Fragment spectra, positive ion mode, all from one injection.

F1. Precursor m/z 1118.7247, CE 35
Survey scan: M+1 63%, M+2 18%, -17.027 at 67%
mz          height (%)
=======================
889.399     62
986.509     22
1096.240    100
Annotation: Ion formula probably C60H96N9O11+. Another ion of the same compound would help confirm this. Much of the strong signal is not assigned to this ion. Retention 923 s.

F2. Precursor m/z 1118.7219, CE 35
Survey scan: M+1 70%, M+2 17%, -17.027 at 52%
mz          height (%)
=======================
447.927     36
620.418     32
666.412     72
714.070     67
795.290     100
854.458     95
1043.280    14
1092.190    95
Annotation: Ion formula probably C60H96N9O11+. Another ion of the same compound would help confirm this. Much of the strong signal is not assigned to this ion. Retention 939 s.

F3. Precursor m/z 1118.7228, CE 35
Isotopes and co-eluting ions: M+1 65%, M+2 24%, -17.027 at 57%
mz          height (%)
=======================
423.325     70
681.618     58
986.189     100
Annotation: Ion formula probably C60H96N9O11+. Another ion of the same compound would help confirm this. Estimated probability 0.74. Retention 936 s.

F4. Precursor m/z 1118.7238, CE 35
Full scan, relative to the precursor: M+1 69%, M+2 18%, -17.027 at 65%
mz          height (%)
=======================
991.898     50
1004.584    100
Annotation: Ion formula probably C60H96N9O11+. Another ion of the same compound would help confirm this. Estimated probability 0.68. Retention 963 s.
Peak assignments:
  1004.584 C52H78N9O11+ (loss of C8H18)

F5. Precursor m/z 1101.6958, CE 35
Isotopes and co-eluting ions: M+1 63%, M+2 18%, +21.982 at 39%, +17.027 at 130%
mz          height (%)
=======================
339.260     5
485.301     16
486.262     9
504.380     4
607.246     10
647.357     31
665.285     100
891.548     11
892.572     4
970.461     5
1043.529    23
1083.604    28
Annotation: Likely Aureobasidin A, CCC(C)C1NC(=O)C2CCCN2C(=O)C(Cc2ccccc2)N(C)C(=O)C(Cc2ccccc2)NC(=O)C(C(C)C)N(C)C(=O)C(C(C)CC)OC(=O)C(C(C)(C)O)N(C)C(=O)C(CC(C)C)NC(=O)C(C(C)C)N(C)C1=O or a close isomer (C60H92N8O11, [M+H]+). Estimated probability 0.87. Retention 955 s.
Candidates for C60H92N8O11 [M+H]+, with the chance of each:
  Aureobasidin A, CCC(C)C1NC(=O)C2CCCN2C(=O)C(Cc2ccccc2)N(C)C(=O)C(Cc2ccccc2)NC(=O)C(C(C)C)N(C)C(=O)C(C(C)CC)OC(=O)C(C(C)(C)O)N(C)C(=O)C(CC(C)C)NC(=O)C(C(C)C)N(C)C1=O (0.32)
  CCC(C)C1OC(=O)C(C(C)(C)O)N(C)C(=O)C(CC(C)C)NC(=O)C(C(C)C)N(C)C(=O)C(CC(C)C)NC(=O)C2CCCN2C(=O)C(Cc2ccccc2)N(C)C(=O)C(Cc2ccccc2)NC(=O)C(C(C)C)N(C)C1=O (0.07)
  not listed (0.61)

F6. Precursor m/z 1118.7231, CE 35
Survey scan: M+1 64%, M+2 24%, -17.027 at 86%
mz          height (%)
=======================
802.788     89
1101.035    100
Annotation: Ion formula probably C60H96N9O11+. Another ion of the same compound would help confirm this. Much of the strong signal is not assigned to this ion. Retention 919 s.

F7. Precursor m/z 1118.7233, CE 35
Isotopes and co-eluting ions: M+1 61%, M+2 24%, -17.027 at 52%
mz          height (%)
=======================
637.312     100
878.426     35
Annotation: Ion formula probably C60H96N9O11+. Another ion of the same compound would help confirm this. Estimated probability 0.68. Retention 947 s.

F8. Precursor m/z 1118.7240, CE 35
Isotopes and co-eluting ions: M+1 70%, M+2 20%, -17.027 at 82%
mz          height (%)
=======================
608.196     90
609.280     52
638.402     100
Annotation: Ion formula probably C60H96N9O11+. Another ion of the same compound would help confirm this. Much of the strong signal is not assigned to this ion. Retention 972 s.

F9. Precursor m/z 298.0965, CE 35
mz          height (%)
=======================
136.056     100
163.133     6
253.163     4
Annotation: Tentatively 5'-methylthioadenosine, CSCC1OC(n2cnc3c(N)ncnc32)C(O)C1O or a related isomer (C11H15N5O3S, [M+H]+). Estimated probability 0.65. Retention 980 s.
Candidates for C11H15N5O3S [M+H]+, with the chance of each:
  5'-methylthioadenosine, CSCC1OC(n2cnc3c(N)ncnc32)C(O)C1O (0.19)
  not listed (0.81)

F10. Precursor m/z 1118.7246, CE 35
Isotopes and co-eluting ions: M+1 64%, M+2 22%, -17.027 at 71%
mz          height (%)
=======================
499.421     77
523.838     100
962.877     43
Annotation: Ion formula probably C60H96N9O11+. Another ion of the same compound would help confirm this. Much of the strong signal is not assigned to this ion. Retention 980 s.

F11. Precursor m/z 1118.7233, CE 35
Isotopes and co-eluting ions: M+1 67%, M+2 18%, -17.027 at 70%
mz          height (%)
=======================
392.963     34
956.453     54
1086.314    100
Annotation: Ion formula probably C60H96N9O11+. Another ion of the same compound would help confirm this. Much of the strong signal is not assigned to this ion. Retention 921 s.

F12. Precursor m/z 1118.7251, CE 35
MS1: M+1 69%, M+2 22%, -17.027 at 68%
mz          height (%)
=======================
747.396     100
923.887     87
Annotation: Ion formula probably C60H96N9O11+. Another ion of the same compound would help confirm this. Estimated probability 0.84. Retention 959 s.

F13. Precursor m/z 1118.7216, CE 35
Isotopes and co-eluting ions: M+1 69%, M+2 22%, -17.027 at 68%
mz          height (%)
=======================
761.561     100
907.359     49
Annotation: Ion formula probably C60H96N9O11+. Another ion of the same compound would help confirm this. Estimated probability 0.83. Retention 974 s.

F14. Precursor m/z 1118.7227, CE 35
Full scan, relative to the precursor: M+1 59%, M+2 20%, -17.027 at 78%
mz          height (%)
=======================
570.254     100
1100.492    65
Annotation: Ion formula probably C60H96N9O11+. Another ion of the same compound would help confirm this. Much of the strong signal is not assigned to this ion. Retention 930 s.

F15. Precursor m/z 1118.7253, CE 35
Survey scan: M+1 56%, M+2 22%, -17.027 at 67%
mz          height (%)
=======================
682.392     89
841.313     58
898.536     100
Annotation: Tentatively Aureobasidin A, CCC(C)C1NC(=O)C2CCCN2C(=O)C(Cc2ccccc2)N(C)C(=O)C(Cc2ccccc2)NC(=O)C(C(C)C)N(C)C(=O)C(C(C)CC)OC(=O)C(C(C)(C)O)N(C)C(=O)C(CC(C)C)NC(=O)C(C(C)C)N(C)C1=O or a related isomer (C60H92N8O11, [M+NH4]+). Another ion of the same compound would help confirm this. Estimated probability 0.51. Retention 968 s.

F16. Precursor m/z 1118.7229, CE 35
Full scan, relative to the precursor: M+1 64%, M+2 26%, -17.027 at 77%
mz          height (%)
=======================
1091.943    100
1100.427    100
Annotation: Ion formula probably C60H96N9O11+. Another ion of the same compound would help confirm this. Much of the strong signal is not assigned to this ion. Retention 928 s.

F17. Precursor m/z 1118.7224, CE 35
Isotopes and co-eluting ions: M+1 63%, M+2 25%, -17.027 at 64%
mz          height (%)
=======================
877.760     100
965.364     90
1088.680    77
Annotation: Ion formula probably C60H96N9O11+. Another ion of the same compound would help confirm this. Estimated probability 0.71. Retention 943 s.
Peak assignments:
  877.760 C56H93N8+
  1088.680 C58H90N9O11+ (loss of C2H6)

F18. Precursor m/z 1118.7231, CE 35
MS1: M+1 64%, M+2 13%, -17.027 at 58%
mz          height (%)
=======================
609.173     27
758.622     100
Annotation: Ion formula probably C60H96N9O11+. Another ion of the same compound would help confirm this. Estimated probability 0.70. Retention 945 s.

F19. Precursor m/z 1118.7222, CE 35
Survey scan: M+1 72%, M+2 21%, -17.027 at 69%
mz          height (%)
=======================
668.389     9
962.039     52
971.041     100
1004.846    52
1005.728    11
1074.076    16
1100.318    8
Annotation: Ion formula probably C60H96N9O11+. Another ion of the same compound would help confirm this. Much of the strong signal is not assigned to this ion. Retention 970 s.

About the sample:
Source given for the study: Brassica oleracea var. capitata
MS platform: LTQ-FT (Thermo Fisher Scientific)
This injection: cultivar: Satsuki Jouou; tissue: leaf; organism: Brassica oleracea var. capitata
Study: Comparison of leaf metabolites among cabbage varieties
